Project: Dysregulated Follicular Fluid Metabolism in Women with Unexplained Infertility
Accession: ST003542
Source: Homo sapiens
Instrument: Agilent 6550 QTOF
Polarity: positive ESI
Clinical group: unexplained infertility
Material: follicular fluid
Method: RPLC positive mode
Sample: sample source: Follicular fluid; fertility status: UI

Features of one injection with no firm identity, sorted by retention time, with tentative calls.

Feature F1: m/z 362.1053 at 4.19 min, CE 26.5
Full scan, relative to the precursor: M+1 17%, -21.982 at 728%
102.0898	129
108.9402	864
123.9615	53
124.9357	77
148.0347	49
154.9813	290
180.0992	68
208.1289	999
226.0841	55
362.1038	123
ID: Formula candidates: C13H25NNaO5S2+ (score 0.13, explains 86%). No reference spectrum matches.

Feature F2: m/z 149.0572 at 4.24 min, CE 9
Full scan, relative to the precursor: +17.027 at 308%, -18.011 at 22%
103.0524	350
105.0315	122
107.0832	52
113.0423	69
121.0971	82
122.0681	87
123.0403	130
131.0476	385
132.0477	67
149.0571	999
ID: Mass differences fit H2O to 131.0476, CH2O2 to 103.0524. By mass alone: 103.0524 C8H7+. No confident formula. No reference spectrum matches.

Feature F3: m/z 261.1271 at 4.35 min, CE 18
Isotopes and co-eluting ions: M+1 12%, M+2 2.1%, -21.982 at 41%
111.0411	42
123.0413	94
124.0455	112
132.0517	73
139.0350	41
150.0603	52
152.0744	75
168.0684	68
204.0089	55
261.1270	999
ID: No confident formula. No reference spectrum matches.

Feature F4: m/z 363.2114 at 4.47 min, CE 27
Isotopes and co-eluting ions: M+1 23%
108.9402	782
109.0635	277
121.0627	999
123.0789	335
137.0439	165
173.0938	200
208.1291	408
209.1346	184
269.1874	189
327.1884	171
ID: No confident formula. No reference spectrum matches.

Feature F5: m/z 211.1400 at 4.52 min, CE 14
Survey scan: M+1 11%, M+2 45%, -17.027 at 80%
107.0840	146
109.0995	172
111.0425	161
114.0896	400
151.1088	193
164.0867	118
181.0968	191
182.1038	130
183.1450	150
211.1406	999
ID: Mass differences fit CO to 183.1450. No confident formula. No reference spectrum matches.

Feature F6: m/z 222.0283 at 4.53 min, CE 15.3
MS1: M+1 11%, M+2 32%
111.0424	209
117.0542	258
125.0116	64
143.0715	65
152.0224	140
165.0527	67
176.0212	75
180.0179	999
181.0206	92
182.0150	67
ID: Mass differences fit C2H2O to 180.0179. By mass alone: 117.0542 C5H9O3+. No confident formula. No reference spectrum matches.

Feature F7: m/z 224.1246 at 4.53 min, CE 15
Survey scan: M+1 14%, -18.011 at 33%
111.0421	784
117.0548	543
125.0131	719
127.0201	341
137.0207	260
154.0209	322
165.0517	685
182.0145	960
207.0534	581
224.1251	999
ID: Mass differences fit C3H9N to 165.0517. No confident formula. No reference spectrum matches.

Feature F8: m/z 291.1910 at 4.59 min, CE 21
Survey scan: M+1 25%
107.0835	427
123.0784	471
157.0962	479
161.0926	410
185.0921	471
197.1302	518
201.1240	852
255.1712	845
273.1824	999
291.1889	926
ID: No confident formula. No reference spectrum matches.
